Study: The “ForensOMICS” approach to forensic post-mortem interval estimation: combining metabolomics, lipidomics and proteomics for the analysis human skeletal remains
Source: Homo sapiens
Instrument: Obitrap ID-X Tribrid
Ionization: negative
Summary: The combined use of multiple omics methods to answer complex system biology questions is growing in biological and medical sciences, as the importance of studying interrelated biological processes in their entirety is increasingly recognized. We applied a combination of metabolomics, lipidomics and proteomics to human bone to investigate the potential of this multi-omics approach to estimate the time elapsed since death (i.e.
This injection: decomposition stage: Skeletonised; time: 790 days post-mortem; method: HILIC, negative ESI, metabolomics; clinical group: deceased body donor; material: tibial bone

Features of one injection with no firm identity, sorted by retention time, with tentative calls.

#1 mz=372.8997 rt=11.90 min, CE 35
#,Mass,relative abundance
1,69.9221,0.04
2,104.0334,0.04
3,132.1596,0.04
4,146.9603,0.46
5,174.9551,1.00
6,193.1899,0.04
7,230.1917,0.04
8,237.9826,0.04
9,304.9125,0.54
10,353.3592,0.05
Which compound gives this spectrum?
Reads as inorganic or metal-containing ion.

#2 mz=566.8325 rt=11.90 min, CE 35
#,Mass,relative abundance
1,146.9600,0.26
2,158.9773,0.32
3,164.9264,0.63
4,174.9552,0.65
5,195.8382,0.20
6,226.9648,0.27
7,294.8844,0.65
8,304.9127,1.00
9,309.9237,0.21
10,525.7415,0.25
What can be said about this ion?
Reads as inorganic or metal-containing ion.

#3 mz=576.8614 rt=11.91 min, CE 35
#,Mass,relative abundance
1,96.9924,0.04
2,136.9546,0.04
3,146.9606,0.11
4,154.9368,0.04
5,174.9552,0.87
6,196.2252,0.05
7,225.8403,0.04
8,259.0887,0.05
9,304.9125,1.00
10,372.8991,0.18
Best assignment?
Reads as inorganic or metal-containing ion.

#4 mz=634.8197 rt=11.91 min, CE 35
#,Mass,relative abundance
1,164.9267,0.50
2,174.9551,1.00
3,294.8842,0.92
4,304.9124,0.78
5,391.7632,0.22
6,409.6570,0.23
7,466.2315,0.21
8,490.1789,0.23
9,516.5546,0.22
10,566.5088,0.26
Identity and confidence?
Reads as inorganic or metal-containing ion.

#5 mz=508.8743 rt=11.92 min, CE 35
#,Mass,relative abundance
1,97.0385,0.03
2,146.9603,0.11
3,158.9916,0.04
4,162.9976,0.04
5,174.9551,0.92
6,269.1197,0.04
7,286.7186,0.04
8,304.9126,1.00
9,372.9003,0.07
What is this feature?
Reads as inorganic or metal-containing ion.

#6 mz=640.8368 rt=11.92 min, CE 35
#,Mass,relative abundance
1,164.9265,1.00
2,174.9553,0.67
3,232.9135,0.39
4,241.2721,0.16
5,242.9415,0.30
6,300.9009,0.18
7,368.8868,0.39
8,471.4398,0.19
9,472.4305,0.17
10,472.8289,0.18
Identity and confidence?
Reads as inorganic or metal-containing ion.

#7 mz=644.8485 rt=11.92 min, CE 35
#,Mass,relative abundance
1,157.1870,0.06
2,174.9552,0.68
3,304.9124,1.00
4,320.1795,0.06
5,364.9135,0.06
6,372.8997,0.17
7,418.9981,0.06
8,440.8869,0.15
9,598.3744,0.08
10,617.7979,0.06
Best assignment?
Reads as inorganic or metal-containing ion.

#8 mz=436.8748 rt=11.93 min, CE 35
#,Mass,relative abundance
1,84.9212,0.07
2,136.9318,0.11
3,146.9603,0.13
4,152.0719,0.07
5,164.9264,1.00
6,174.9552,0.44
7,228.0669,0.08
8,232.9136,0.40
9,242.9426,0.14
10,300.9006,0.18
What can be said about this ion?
Reads as inorganic or metal-containing ion.

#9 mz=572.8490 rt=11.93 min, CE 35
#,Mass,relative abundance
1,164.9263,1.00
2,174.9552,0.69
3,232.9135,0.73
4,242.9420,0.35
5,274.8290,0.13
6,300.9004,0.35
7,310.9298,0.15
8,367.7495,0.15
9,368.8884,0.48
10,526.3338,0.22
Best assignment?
Reads as inorganic or metal-containing ion.

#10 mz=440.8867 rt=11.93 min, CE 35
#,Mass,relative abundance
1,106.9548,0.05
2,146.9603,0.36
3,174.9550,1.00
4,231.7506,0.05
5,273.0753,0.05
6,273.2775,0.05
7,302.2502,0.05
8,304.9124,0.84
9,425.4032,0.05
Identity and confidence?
Reads as inorganic or metal-containing ion. This scan alone may not settle the call.

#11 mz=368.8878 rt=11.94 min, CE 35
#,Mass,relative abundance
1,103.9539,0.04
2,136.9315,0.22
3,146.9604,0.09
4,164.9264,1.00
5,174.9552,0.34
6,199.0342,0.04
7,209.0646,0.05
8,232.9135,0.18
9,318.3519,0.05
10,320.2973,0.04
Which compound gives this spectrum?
Reads as inorganic or metal-containing ion. The spectrum may be mixed.

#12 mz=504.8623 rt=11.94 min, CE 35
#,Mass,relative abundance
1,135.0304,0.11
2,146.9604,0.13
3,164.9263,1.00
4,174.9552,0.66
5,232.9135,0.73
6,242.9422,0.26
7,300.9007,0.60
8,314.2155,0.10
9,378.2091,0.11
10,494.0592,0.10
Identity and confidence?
Reads as inorganic or metal-containing ion.

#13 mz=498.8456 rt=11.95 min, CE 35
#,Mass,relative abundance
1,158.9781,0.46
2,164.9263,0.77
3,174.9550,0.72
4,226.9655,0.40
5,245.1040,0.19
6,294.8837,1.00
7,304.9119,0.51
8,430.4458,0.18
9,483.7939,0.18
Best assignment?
Reads as inorganic or metal-containing ion.

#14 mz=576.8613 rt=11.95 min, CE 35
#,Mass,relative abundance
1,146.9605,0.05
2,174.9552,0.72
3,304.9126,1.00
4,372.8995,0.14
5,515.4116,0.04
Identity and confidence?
Reads as inorganic or metal-containing ion.

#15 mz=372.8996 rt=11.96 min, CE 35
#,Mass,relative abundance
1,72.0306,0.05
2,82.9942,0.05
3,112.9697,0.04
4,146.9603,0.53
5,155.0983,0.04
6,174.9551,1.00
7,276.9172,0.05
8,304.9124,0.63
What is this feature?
Reads as inorganic or metal-containing ion.

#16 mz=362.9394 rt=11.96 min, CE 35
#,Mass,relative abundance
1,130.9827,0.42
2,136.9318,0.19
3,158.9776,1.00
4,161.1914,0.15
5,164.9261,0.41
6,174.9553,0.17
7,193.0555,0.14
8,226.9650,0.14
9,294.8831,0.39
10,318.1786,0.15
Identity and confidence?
Reads as inorganic or metal-containing ion.

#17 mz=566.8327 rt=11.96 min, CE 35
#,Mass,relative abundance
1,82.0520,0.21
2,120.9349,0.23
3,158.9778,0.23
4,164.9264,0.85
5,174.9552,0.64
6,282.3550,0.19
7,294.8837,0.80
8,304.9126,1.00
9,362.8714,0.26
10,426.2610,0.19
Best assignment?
Reads as inorganic or metal-containing ion.

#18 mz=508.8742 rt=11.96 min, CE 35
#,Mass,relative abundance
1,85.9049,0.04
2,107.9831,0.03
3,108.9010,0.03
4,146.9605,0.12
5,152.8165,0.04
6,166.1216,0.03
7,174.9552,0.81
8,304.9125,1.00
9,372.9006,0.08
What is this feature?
Reads as inorganic or metal-containing ion.

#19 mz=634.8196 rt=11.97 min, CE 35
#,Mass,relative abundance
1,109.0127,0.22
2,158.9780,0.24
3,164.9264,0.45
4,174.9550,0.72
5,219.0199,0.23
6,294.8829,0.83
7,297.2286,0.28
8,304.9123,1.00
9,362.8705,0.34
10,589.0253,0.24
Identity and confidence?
Reads as inorganic or metal-containing ion.

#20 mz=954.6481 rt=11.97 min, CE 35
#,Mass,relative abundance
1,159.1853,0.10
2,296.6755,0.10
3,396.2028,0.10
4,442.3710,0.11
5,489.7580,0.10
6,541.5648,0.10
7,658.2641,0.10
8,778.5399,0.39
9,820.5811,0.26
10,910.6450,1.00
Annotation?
Not annotated.

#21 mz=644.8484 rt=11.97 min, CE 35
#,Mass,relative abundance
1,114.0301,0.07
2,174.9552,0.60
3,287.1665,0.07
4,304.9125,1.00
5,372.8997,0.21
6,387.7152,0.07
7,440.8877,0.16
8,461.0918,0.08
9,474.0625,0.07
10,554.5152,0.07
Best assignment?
Reads as inorganic or metal-containing ion.

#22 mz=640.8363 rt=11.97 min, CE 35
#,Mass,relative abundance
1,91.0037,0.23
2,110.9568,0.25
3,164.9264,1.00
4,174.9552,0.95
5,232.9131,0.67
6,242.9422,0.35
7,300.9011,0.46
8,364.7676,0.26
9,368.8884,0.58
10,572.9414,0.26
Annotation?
Reads as inorganic or metal-containing ion.

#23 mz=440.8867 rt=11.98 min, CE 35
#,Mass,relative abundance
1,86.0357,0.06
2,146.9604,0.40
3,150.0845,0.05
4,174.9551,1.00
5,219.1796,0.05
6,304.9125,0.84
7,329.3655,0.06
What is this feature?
Reads as inorganic or metal-containing ion. This scan alone may not settle the call.

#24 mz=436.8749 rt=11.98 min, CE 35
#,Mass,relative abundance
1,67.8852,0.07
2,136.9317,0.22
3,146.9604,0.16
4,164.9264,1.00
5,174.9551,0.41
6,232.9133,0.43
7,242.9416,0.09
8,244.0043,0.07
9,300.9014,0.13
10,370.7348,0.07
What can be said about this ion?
Reads as inorganic or metal-containing ion.

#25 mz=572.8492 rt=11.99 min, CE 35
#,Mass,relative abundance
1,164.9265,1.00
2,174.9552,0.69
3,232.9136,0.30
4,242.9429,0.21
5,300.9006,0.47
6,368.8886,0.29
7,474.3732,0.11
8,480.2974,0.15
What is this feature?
Reads as inorganic or metal-containing ion.

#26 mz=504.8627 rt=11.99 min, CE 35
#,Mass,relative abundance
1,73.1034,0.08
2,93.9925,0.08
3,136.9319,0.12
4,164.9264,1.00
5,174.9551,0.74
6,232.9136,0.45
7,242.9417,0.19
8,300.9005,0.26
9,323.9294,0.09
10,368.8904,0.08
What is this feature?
Reads as inorganic or metal-containing ion.

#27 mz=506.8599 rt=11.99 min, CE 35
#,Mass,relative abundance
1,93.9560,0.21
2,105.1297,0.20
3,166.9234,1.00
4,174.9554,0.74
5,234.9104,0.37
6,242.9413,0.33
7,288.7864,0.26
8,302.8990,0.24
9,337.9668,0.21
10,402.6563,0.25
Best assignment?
Reads as inorganic or metal-containing ion.

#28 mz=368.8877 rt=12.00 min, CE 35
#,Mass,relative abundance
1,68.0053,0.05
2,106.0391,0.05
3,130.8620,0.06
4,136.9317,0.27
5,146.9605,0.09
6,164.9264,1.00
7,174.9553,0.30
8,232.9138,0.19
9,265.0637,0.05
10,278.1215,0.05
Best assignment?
Reads as inorganic or metal-containing ion. The spectrum may be mixed.

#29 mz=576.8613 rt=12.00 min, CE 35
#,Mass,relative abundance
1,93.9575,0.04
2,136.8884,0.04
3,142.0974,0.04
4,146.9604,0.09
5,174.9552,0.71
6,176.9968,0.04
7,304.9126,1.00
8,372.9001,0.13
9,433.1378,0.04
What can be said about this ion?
Reads as inorganic or metal-containing ion.

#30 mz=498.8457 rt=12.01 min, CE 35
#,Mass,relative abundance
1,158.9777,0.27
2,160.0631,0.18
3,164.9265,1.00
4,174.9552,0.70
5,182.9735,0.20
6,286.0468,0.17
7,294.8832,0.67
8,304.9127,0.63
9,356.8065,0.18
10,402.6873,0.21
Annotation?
Reads as inorganic or metal-containing ion.

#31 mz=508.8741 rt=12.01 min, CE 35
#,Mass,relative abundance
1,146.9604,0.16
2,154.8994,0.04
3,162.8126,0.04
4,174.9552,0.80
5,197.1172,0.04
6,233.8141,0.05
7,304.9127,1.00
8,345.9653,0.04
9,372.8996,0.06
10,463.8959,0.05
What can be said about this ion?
Reads as inorganic or metal-containing ion.

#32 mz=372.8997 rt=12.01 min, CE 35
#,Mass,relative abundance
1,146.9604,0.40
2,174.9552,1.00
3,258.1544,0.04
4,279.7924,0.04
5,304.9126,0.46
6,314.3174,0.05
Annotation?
Reads as inorganic or metal-containing ion.

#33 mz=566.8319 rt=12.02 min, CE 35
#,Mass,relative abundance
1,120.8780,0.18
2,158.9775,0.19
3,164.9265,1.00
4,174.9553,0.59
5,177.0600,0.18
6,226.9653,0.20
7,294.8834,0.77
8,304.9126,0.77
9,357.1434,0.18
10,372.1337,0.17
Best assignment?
Reads as inorganic or metal-containing ion.

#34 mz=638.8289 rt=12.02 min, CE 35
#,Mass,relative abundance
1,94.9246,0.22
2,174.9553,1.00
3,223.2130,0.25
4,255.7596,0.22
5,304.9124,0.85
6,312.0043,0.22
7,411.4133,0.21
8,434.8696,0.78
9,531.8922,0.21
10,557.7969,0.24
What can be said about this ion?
Reads as inorganic or metal-containing ion.
